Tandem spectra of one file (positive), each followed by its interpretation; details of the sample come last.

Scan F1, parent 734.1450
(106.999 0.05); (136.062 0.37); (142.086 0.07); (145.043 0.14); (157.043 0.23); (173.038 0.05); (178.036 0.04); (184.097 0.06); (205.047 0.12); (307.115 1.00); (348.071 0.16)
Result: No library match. Formula: undetermined. Low-mass fragments fit 142.086 C7H12NO2+, 136.062 C5H6N5+. Eluted at 2.2 min.

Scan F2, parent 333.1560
(83.061 0.59) "C4H7N2+"; (84.045 0.28) "C4H6NO+"; (101.071 0.13) "C4H9N2O+"; (129.066 0.06) "C5H9N2O2+"; (130.065 0.55) "C9H8N+"; (132.081 0.21) "C9H10N+"; (146.060 0.08) "C9H8NO+"; (153.066 0.07) "C7H9N2O2+"; (159.092 0.12) "C10H11N2+"; (187.087 0.09) "C11H11N2O+"; (188.071 0.78) "C11H10NO2+"; (205.097 0.29) "C11H13N2O2+"; (225.103 0.07) "C14H13N2O+"; (269.140 0.13) "C15H17N4O+"; (270.124 0.40) "C15H16N3O2+"; (298.119 0.07) "C16H16N3O3+"; (315.145 1.00) "C16H19N4O3+"; (316.129 0.32) "C16H18N3O4+"
Result: [M+H]+ of C16H20N4O4; a weak lead is Glutaminyl-tryptophan, NC(=O)CCC(N)C(=O)NC(Cc1c[nH]c2ccccc12)C(=O)O or something close to it. Eluted at 1.5 min.
Possible structures for C16H20N4O4 [M+H]+ (probability): Glutaminyl-tryptophan, NC(=O)CCC(N)C(=O)NC(Cc1c[nH]c2ccccc12)C(=O)O, p=65%; NC(=O)C(N)CCC(=O)NC(Cc1c[nH]c2ccccc12)C(=O)O, p=4%; none of these, p=31%

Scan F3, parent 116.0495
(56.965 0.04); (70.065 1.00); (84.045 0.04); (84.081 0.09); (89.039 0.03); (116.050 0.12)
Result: Tentative composition C8H6N+. This spectrum alone may not be enough to confirm it. Some main peaks are unassigned, so the spectrum may be mixed. Eluted at 1.2 min.

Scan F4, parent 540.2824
(55.055 0.05) "C4H7+"; (70.066 0.50) "C4H8N+"; (72.081 1.00) "C4H10N+"; (84.045 0.04) "C4H6NO+"; (84.081 0.09) "C5H10N+"; (86.097 0.23) "C5H12N+"; (116.071 0.07) "C5H10NO2+"; (120.081 0.32) "C8H10N+"; (129.102 0.10) "C6H13N2O+"; (153.102 0.10) "C8H13N2O+"; (181.097 0.14) "C9H13N2O2+"; (201.103 0.17) "C12H13N2O+"; (213.124 0.44) "C10H17N2O3+"; (215.140 0.07) "C10H19N2O3+"; (300.171 0.89) "C17H22N3O2+"; (328.166 0.19) "C18H22N3O3+"; (397.224 0.05) "C22H29N4O3+"; (425.220 0.04)
Result: Tentative composition C28H38N5O6+. Eluted at 2.9 min.

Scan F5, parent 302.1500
(70.065 1.00) "C4H8N+"; (114.055 0.22) "C5H8NO2+"; (116.071 0.24) "C5H10NO2+"; (125.071 0.04) "C6H9N2O+"; (130.065 0.12) "C9H8N+"; (132.081 0.21) "C9H10N+"; (144.081 0.15) "C10H10N+"; (159.092 0.97) "C10H11N2+"; (170.060 0.25) "C11H8NO+"; (171.076 0.06) "C7H11N2O3+"; (172.076 0.06) "C11H10NO+"; (188.071 0.08) "C11H10NO2+"; (205.097 0.07) "C11H13N2O2+"; (257.129 0.05) "C15H17N2O2+"; (285.124 0.48) "C16H17N2O3+"; (302.150 0.18) "C16H20N3O3+ precursor"
Result: Likely trp-pro, NC(Cc1c[nH]c2ccccc12)C(=O)N1CCCC1C(=O)O or a close isomer (C16H19N3O3, [M+H]+). Eluted at 2.5 min.
Possible structures for C16H19N3O3 [M+H]+ (probability): trp-pro, NC(Cc1c[nH]c2ccccc12)C(=O)N1CCCC1C(=O)O, p=75%; none of these, p=25%

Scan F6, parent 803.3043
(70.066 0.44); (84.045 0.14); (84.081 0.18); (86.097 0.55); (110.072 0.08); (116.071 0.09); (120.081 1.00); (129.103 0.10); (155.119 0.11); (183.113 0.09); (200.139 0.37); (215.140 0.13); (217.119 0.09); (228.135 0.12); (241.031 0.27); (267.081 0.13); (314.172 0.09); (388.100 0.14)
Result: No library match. Formula: undetermined. Low-mass fragments fit 129.103 C6H13N2O+, 120.081 C8H10N+, 116.071 C5H10NO2+, 86.097 C5H12N+, 84.081 C5H10N+, 84.045 C4H6NO+, 70.066 C4H8N+. Eluted at 2.6 min.

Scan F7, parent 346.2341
(70.066 1.00) "C4H8N+"; (72.081 0.50) "C4H10N+"; (84.045 0.15) "C4H6NO+"; (84.081 0.49) "C5H10N+"; (86.097 0.64) "C5H12N+"; (110.071 0.12) "C5H8N3+"; (114.091 0.23) "C6H12NO+"; (116.071 0.33) "C5H10NO2+"; (120.081 0.63) "C8H10N+"; (129.102 0.29) "C6H13N2O+"; (132.081 0.34) "C9H10N+"; (132.102 0.34) "C6H14NO2+"; (201.139 0.12) "C13H17N2+"; (230.139 0.23) "C11H20NO4+"; (233.150 0.16) "C10H21N2O4+"; (247.165 0.58) "C11H23N2O4+"; (249.160 0.12) "C14H21N2O2+"; (346.234 0.55) "C16H32N3O5+ precursor"
Result: C16H32N3O5+; most likely C16H31N3O5 as [M+H]+. No structure assigned. Eluted at 2.5 min.
Possible structures for C16H31N3O5 [M+H]+ (probability): Ile-Thr-Ile, CCC(C)C(N)C(=O)NC(C(=O)NC(C(=O)O)C(C)CC)C(C)O, p=14%; none of these, p=86%

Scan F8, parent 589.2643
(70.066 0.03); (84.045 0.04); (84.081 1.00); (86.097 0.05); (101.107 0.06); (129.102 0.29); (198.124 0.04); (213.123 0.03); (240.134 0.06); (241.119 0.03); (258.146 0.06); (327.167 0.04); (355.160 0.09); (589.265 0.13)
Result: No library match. Formula: undetermined. Low-mass fragments fit 129.102 C6H13N2O+, 101.107 C5H13N2+, 86.097 C5H12N+, 84.081 C5H10N+. Eluted at 1.6 min.

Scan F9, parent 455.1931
(70.065 0.19) "C4H8N+"; (130.065 1.00) "C9H8N+"; (132.044 0.19) "C8H6NO+"; (136.076 0.21) "C8H10NO+"; (157.076 0.32) "C10H9N2+"; (158.060 0.12) "C10H8NO+"; (159.092 0.11) "C10H11N2+"; (175.087 0.25) "C10H11N2O+"; (182.081 0.08) "C9H12NO3+"; (185.071 0.34) "C11H9N2O+"; (213.123 0.24) "C10H17N2O3+"; (229.097 0.11) "C13H13N2O2+"; (239.082 0.23) "C14H11N2O2+"; (246.124 0.23) "C13H16N3O2+"; (257.092 0.97) "C14H13N2O3+"; (274.119 0.23) "C14H16N3O3+"; (366.145 0.48) "C20H20N3O4+"; (437.182 0.08) "C23H25N4O5+"
Result: C23H27N4O6+; most likely C23H26N4O6 as [M+H]+. No structure assigned. Eluted at 2.2 min.

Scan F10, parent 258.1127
(84.081 0.02) "C5H10N+"; (129.102 0.03); (136.076 0.02) "C8H10NO+"; (138.055 0.01) "C7H8NO2+"; (152.071 0.02) "C8H10NO2+"; (167.016 0.02); (195.047 0.01); (197.084 0.01); (210.092 0.07) "C14H12NO+"; (211.099 0.01); (212.107 0.08) "C14H14NO+"; (213.022 0.24); (225.079 0.01); (228.102 0.04) "C14H14NO2+"; (230.118 0.01) "C14H16NO2+"; (240.102 0.21) "C15H14NO2+"; (241.053 0.11); (258.113 1.00) "C15H16NO3+ precursor"
Result: The ion is C15H16NO3+. Eluted at 1.3 min.

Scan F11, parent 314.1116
(56.050 0.14) "C3H6N+"; (60.045 0.14) "C2H6NO+"; (70.066 0.35) "C4H8N+"; (72.081 0.12) "C4H10N+"; (74.060 0.43) "C3H8NO+"; (84.045 0.31) "C4H6NO+"; (84.081 0.86) "C5H10N+"; (86.097 0.28) "C5H12N+"; (110.072 0.16) "C5H8N3+"; (116.071 0.11) "C5H10NO2+"; (120.081 0.68) "C8H10N+"; (128.032 0.39) "C3H7NNaO3+"; (129.102 0.58) "C6H13N2O+"; (138.092 0.16) "C8H12NO+"; (181.074 0.25) "C10H10N2Na+"; (201.124 0.18); (221.129 0.16) "C12H17N2O2+"; (314.111 1.00) "C14H17N3NaO4+ precursor"
Result: C14H17N3NaO4+; most likely C14H17N3O4 as [M+Na]+. No structure assigned. A better scan would help confirm this. Eluted at 1.4 min.
Possible structures for C14H17N3O4 [M+Na]+ (probability): NC(CO)C(=O)NC(Cc1c[nH]c2ccccc12)C(=O)O, p=22%; Trp-Ser, NC(Cc1c[nH]c2ccccc12)C(=O)NC(CO)C(=O)O, p=18%; none of these, p=60%

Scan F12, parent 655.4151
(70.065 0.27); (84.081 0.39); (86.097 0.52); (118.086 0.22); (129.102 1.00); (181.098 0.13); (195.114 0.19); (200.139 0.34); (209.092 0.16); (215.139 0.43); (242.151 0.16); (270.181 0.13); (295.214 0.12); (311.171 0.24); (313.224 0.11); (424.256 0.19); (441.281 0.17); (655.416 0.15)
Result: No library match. Formula: undetermined. Low-mass fragments fit 129.102 C6H13N2O+, 118.086 C5H12NO2+, 86.097 C5H12N+, 84.081 C5H10N+, 70.065 C4H8N+. Eluted at 1.6 min.

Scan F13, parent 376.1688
(70.066 0.09) "C4H8N+"; (95.060 0.05) "C5H7N2+"; (114.037 0.06) "C5H8NS+"; (124.112 0.04); (151.123 0.11) "C9H15N2+"; (153.139 0.04); (166.069 0.03); (169.134 0.07) "C9H17N2O+"; (179.118 0.07) "C10H15N2O+"; (183.095 1.00) "C9H15N2S+"; (211.090 0.05) "C10H15N2OS+"; (348.175 0.04) "C18H26N3O2S+"; (359.143 0.04); (376.169 0.19) "C19H26N3O3S+ precursor"
Result: Tentative composition C19H26N3O3S+. Eluted at 3.6 min.

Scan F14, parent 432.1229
(70.065 0.65) "C4H8N+"; (71.069 0.07); (72.081 0.07) "C4H10N+"; (84.081 1.00) "C5H10N+"; (86.097 0.22) "C5H12N+"; (101.107 0.10) "C5H13N2+"; (120.081 0.13) "C8H10N+"; (129.102 0.10) "C6H13N2O+"; (183.149 0.17); (184.153 0.13); (221.092 0.12) "C11H13N2O3+"; (222.096 0.11) "C12H16NOS+"; (242.027 0.13) "C13H8NO2S+"; (258.022 0.54) "C13H8NO3S+"; (286.017 0.09) "C14H8NO4S+"; (396.102 0.13) "C20H18N3O4S+"; (414.112 0.44) "C20H20N3O5S+"; (432.122 0.07) "C20H22N3O6S+ precursor"
Result: Tentative composition C20H22N3O6S+. Eluted at 3.3 min.

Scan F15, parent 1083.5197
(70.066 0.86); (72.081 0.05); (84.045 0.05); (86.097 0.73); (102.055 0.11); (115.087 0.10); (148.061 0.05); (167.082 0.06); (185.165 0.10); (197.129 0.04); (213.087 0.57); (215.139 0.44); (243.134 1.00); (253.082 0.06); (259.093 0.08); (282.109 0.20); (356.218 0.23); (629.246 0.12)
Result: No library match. Formula: undetermined. Low-mass fragments fit 167.082 C8H11N2O2+, 148.061 C5H10NO4+, 115.087 C5H11N2O+, 102.055 C4H8NO2+, 86.097 C5H12N+, 72.081 C4H10N+, 70.066 C4H8N+. Eluted at 3.1 min.

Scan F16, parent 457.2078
(70.065 0.69) "C4H8N+"; (72.081 0.44) "C4H10N+"; (83.061 0.29) "C4H7N2+"; (84.045 0.28) "C4H6NO+"; (84.081 0.39) "C5H10N+"; (86.097 0.94) "C5H12N+"; (101.071 0.15) "C4H9N2O+"; (116.071 0.18) "C5H10NO2+"; (120.081 1.00) "C8H10N+"; (136.076 0.85) "C8H10NO+"; (165.055 0.38) "C9H9O3+"; (182.081 0.70) "C9H12NO3+"; (186.091 0.19) "C12H12NO+"; (230.129 0.62) "C13H16N3O+"; (231.113 0.57) "C13H15N2O2+"; (248.140 0.18) "C13H18N3O2+"; (258.124 0.24) "C14H16N3O2+"; (439.198 0.22) "C23H27N4O5+"
Result: Likely Gln-Phe-Tyr, NC(=O)CCC(N)C(=O)NC(Cc1ccccc1)C(=O)NC(Cc1ccc(O)cc1)C(=O)O or a close isomer (C23H28N4O6, [M+H]+). Eluted at 2.8 min.
Possible structures for C23H28N4O6 [M+H]+ (probability): Gln-Phe-Tyr, NC(=O)CCC(N)C(=O)NC(Cc1ccccc1)C(=O)NC(Cc1ccc(O)cc1)C(=O)O, p=74%; none of these, p=26%

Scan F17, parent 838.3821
(70.029 0.08) "C3H4NO+"; (70.066 0.08) "C4H8N+"; (86.097 0.90) "C5H12N+"; (88.039 0.09) "C3H6NO2+"; (120.081 1.00) "C8H10N+"; (185.056 0.11) "C7H9N2O4+"; (188.143 0.04); (201.124 0.08) "C9H17N2O3+"; (215.140 0.04); (229.119 0.05) "C10H17N2O4+"; (231.061 0.18) "C8H11N2O6+"; (233.167 0.36); (261.160 0.12) "C15H21N2O2+"; (344.145 0.04); (346.089 0.21); (376.186 0.06) "C19H26N3O5+"; (431.178 0.05); (459.173 0.07)
Result: Tentative composition C37H56N7O15+. Eluted at 3.0 min.

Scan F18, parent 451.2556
(70.066 0.20) "C4H8N+"; (72.081 0.08) "C4H10N+"; (84.081 0.06) "C5H10N+"; (86.097 1.00) "C5H12N+"; (120.081 0.06) "C8H10N+"; (145.097 0.05) "C6H13N2O2+"; (155.082 0.07) "C7H11N2O2+"; (166.087 0.06) "C9H12NO2+"; (187.144 0.05) "C9H19N2O2+"; (244.095 0.06); (245.098 0.06); (246.101 0.06); (247.087 0.06) "C16H11N2O+"; (259.087 0.25); (268.166 0.11) "C13H22N3O3+"; (279.171 0.13) "C15H23N2O3+"; (380.161 0.08); (381.167 0.06)
Result: Tentative composition C22H35N4O6+. Eluted at 3.1 min.

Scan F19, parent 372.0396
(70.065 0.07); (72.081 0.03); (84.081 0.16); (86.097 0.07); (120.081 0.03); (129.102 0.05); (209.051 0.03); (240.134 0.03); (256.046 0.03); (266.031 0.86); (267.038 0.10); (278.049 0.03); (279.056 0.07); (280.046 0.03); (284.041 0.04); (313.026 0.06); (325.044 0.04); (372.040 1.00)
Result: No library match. Ranked ion formulas (unconfirmed): C16H13F2KN3OS+ (96% of fragment height). Top candidate: [M+K]+ of C16H13F2N3OS. Assuming C16H13F2KN3OS+: main product ions: 84.081 C5H10N+, 70.065 C4H8N+. Eluted at 2.7 min.

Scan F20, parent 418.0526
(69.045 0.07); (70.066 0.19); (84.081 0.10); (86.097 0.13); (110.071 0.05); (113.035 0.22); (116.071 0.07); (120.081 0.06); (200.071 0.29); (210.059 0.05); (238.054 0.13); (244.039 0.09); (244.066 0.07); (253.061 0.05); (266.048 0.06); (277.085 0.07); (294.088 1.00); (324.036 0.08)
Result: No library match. Ranked ion formulas (unconfirmed): C18H16N3O5S2+ (97% of fragment height); C15H14F2N3O7S+ (96% of fragment height). Top candidate: [M+H]+ of C18H15N3O5S2. Assuming C18H16N3O5S2+: fragments: 324.036 C14H14NO4S2+, 294.088 C16H12N3O3+, 266.048 C12H12NO4S+, 253.061 C14H9N2O3+, 238.054 C11H12NO3S+, 210.059 C10H12NO2S+, 120.081 C8H10N+, 113.035 C4H5N2O2+, 110.071 C5H8N3+, 70.066 C4H8N+, 69.045 C3H5N2+. Eluted at 3.7 min.

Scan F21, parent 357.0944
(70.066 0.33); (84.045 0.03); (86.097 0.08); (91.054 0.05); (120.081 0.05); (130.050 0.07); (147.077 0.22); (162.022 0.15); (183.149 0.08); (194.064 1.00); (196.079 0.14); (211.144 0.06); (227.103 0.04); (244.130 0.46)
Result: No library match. Formula: undetermined. Low-mass fragments fit 147.077 C5H11N2O3+, 130.050 C5H8NO3+, 91.054 C7H7+, 86.097 C5H12N+, 70.066 C4H8N+. Eluted at 3.4 min.

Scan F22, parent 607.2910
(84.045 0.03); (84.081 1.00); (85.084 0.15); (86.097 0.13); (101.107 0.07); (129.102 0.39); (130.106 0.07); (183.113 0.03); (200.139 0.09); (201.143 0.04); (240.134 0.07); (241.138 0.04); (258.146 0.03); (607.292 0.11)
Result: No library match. Formula: undetermined. Low-mass fragments fit 129.102 C6H13N2O+, 101.107 C5H13N2+, 86.097 C5H12N+, 84.081 C5H10N+. Eluted at 1.5 min.

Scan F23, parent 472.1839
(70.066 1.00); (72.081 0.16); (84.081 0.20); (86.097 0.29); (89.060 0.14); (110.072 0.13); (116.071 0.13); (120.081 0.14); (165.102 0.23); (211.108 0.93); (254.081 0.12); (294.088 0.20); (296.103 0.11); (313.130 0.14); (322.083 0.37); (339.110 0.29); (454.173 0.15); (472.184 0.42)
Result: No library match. Ranked ion formulas (unconfirmed): C22H26N5O7+ (100% of fragment height). Mass differences fit H2O to 454.173. Low-mass fragments fit 165.102 C9H13N2O+, 120.081 C8H10N+, 116.071 C5H10NO2+, 110.072 C5H8N3+, 89.060 C4H9O2+, 86.097 C5H12N+, 84.081 C5H10N+, 72.081 C4H10N+, 70.066 C4H8N+. Eluted at 3.5 min.

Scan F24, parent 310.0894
(70.065 0.15) "C4H8N+"; (71.061 0.10) "C3H7N2+"; (77.006 0.07) "C2H5OS+"; (84.081 0.20) "C5H10N+"; (86.097 0.09) "C5H12N+"; (118.032 0.31) "C4H8NOS+"; (120.081 0.10) "C8H10N+"; (128.071 0.09) "C6H10NO2+"; (129.102 0.08) "C6H13N2O+"; (136.076 0.23) "C8H10NO+"; (147.059 1.00) "C5H11N2OS+"; (149.074 0.22) "C5H13N2OS+"; (162.022 0.68) "C5H8NO3S+"; (181.046 0.12) "C5H13N2OS2+"; (205.047 0.08) "C7H13N2OS2+"; (239.052 0.12) "C7H15N2O3S2+"; (268.079 0.07) "C8H18N3O3S2+"; (310.089 0.51) "C10H20N3O4S2+ precursor"
Result: C10H20N3O4S2+; most likely C10H19N3O4S2 as [M+H]+. No structure assigned. Eluted at 2.4 min.
Possible structures for C10H19N3O4S2 [M+H]+ (probability): CC(=O)NC(CSSCCNC(=O)CCN)C(=O)O (in silico), p=13%; none of these, p=87%

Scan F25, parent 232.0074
(68.050 0.16) "C4H6N+"; (69.070 0.09) "C5H9+"; (70.065 0.11) "C4H8N+"; (71.069 0.05); (72.081 0.09) "C4H10N+"; (84.045 0.07) "C4H6NO+"; (84.081 0.19) "C5H10N+"; (85.029 0.10) "C4H5O2+"; (86.097 0.05); (88.962 0.06); (129.102 0.06); (152.070 0.05); (163.910 0.04); (175.958 0.05); (184.005 0.26) "C5H7NNaO3S+"; (189.821 0.04); (199.150 0.06); (232.008 1.00) "C6H11NNaO3S2+ precursor"
Result: [M+Na]+ of C6H11NO3S2; best candidate, uncertain: 2-acetamido-3-(methyldisulfanyl)propanoic acid, CSSCC(NC(C)=O)C(=O)O. Likely class: Carboxylic acids and derivatives. Another ion of the same compound would help confirm this. Eluted at 1.8 min.

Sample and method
Organism listed for the study: Bacteria
Mass spectrometer: Q Exactive
Strain: JB182
Treatment: iron added
Dataset: Cheese culture extracts 20190516
